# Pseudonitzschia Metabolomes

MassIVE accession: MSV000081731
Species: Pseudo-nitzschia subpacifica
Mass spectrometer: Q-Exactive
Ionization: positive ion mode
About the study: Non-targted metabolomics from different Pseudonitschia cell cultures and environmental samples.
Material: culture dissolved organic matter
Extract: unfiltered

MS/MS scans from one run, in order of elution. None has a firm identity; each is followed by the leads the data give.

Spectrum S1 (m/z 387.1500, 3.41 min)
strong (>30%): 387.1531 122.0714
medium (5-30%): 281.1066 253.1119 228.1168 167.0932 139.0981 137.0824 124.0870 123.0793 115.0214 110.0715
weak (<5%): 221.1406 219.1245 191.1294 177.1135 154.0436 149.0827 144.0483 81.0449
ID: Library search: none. Formula: undetermined. Low-mass fragments fit 167.0932 C7H11N4O+, 122.0714 C6H8N3+, 110.0715 C5H8N3+. Often a marker: 110.0715 (histidine immonium); isomers are possible.

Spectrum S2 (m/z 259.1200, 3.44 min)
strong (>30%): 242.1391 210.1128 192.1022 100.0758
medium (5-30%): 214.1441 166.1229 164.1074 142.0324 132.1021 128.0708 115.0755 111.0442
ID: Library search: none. Formula: undetermined. Low-mass fragments fit 164.1074 C10H14NO+, 115.0755 C6H11O2+, 100.0758 C5H10NO+.

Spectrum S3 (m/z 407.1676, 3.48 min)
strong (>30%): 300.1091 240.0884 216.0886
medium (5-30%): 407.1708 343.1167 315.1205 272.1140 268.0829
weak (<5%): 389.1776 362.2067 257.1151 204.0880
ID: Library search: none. Formula: undetermined.

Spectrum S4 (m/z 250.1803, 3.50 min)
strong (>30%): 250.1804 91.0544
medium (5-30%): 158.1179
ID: Main product ions: 158.1179 C8H16NO2+, 91.0544 C7H7+. C15H24NO2+; most likely C15H24NO2 as [M]+. No structure assigned.
Candidates, with the chance of each: C[N+](C)(CCCCCC(=O)O)Cc1ccccc1 as [M]+ (in silico): 21% | 8-(benzylamino)octanoic acid, O=C(O)CCCCCCCNCc1ccccc1 as [M+H]+: 3% | other: 76%

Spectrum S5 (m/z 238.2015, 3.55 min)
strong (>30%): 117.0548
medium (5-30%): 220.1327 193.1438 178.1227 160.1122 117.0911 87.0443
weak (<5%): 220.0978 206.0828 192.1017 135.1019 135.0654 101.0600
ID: C11H28NO4+; most likely C11H24O4 as [M+NH4]+. No structure assigned. A better scan would help confirm this.

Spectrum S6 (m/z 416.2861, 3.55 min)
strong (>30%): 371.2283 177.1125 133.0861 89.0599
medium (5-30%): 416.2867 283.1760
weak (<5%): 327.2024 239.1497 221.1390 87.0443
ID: C18H42NO9+; most likely C18H38O9 as [M+NH4]+. No structure assigned.
Candidates for C18H38O9 [M+NH4]+, with the chance of each: 3,6,9,12,15,18,21,24-octaoxahexacosan-1-ol, CCOCCOCCOCCOCCOCCOCCOCCOCCO: 41% | other: 59%

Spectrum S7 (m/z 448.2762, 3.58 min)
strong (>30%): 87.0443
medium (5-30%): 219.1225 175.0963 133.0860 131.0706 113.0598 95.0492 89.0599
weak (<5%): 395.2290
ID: Best ion formula, uncertain: C18H42NO11+.

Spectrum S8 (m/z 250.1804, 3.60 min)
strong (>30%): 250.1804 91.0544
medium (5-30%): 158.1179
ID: C15H24NO2+; most likely C15H24NO2 as [M]+. No structure assigned.
Candidates, with the chance of each: C[N+](C)(CCCCCC(=O)O)Cc1ccccc1 as [M]+ (in silico): 21% | 8-(benzylamino)octanoic acid, O=C(O)CCCCCCCNCc1ccccc1 as [M+H]+: 3% | other: 76%

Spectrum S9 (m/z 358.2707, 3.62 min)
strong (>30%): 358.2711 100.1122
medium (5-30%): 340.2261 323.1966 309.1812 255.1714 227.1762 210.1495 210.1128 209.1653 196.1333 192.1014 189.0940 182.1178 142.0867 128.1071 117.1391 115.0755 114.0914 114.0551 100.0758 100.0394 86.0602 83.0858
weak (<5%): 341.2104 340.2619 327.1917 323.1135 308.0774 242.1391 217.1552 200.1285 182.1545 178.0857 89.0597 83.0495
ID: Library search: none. Formula candidates: C18H36N3O4+, score 0.84. Top candidate: [M+H]+ of C18H35N3O4. Low-mass fragments fit 100.1122 C6H14N+, 100.0758 C5H10NO+, 86.0602 C4H8NO+.

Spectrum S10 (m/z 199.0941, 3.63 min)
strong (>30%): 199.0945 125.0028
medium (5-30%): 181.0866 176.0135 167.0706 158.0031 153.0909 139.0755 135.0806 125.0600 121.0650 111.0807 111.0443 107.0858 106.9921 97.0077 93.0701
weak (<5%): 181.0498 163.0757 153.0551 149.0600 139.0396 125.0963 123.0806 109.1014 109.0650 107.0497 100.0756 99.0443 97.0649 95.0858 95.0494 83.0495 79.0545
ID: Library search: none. Formula: undetermined. Low-mass fragments fit 153.0551 C8H9O3+, 139.0396 C7H7O3+, 125.0600 C7H9O2+.

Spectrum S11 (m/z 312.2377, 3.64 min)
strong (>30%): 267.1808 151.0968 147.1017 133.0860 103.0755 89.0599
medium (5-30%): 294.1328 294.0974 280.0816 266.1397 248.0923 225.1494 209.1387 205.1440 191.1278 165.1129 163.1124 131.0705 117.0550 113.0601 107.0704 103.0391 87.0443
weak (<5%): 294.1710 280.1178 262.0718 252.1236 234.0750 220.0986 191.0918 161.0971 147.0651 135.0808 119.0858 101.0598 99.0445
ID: C14H34NO6+; most likely C14H30O6 as [M+NH4]+. No structure assigned.

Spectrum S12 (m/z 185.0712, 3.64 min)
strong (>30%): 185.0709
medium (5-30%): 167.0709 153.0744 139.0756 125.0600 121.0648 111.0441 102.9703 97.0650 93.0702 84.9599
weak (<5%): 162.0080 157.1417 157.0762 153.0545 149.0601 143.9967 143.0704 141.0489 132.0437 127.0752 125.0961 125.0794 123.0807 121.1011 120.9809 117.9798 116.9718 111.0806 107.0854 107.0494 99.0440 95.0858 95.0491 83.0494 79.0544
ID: Best ion formula, uncertain: C11H9N2O+. May be an in-source fragment.

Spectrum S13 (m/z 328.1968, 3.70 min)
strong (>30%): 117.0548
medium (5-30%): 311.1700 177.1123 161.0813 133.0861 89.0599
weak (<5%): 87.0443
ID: Likely COC(=O)COCCOCCOCCOCCOCCO (C13H26O8, [M+NH4]+). Likely class: Carboxylic acids and derivatives.
Candidates for C13H26O8 [M+NH4]+, with the chance of each: COC(=O)COCCOCCOCCOCCOCCO: 73% | other: 27%

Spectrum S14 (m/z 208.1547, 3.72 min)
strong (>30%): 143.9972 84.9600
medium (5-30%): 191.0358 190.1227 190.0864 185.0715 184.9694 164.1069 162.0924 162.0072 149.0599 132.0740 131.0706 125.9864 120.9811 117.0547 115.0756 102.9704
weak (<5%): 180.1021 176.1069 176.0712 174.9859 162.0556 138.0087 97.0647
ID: Best ion formula, uncertain: C9H22NO4+. This spectrum alone may not be enough to confirm it. Much of the strong signal is not assigned to this ion.

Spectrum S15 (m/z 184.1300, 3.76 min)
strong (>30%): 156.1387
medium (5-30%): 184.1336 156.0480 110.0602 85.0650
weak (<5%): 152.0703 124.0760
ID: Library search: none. Formula: undetermined.

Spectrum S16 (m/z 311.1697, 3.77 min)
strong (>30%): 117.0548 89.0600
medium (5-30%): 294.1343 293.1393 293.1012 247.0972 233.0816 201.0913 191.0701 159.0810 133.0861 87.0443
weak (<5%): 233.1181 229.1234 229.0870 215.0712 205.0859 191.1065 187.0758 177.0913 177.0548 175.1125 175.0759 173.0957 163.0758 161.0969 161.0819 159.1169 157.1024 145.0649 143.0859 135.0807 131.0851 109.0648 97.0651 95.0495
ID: [M+H]+ of C13H26O8; a weak lead is COC(=O)COCCOCCOCCOCCOCCO or something close to it.
Candidates for C13H26O8 [M+H]+, with the chance of each: COC(=O)COCCOCCOCCOCCOCCO: 20% | other: 80%
